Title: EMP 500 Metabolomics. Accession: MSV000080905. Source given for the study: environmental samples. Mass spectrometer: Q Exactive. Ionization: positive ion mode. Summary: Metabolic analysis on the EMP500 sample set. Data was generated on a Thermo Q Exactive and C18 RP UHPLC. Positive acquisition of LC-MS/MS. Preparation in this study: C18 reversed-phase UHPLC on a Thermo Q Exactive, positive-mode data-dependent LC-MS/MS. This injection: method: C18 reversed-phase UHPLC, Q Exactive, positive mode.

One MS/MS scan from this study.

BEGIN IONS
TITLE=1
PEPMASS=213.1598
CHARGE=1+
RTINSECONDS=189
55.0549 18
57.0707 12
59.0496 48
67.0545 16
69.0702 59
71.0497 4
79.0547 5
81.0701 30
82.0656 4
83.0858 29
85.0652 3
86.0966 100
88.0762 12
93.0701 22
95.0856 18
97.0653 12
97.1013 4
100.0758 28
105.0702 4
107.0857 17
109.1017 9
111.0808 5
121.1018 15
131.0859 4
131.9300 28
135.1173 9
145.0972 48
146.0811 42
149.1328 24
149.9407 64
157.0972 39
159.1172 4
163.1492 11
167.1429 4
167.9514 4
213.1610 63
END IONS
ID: Tentative composition C11H21N2O2+.
Annotated peaks: 55.0549 C4H7+; 57.0707 C4H9+; 59.0496 C3H7O+; 67.0545 C5H7+; 69.0702 C5H9+; 79.0547 C6H7+; 81.0701 C6H9+; 83.0858 C6H11+; 86.0966 C5H12N+; 88.0762 C4H10NO+; 93.0701 C7H9+; 95.0856 C7H11+; 97.0653 C6H9O+; 100.0758 C5H10NO+; 105.0702 C8H9+; 107.0857 C8H11+; 109.1017 C8H13+; 111.0808 C7H11O+; 121.1018 C9H13+; 131.0859 C10H11+; 135.1173 C10H15+; 145.0972 C6H13N2O2+; 157.0972 C7H13N2O2+; 213.1610 C11H21N2O2+ precursor
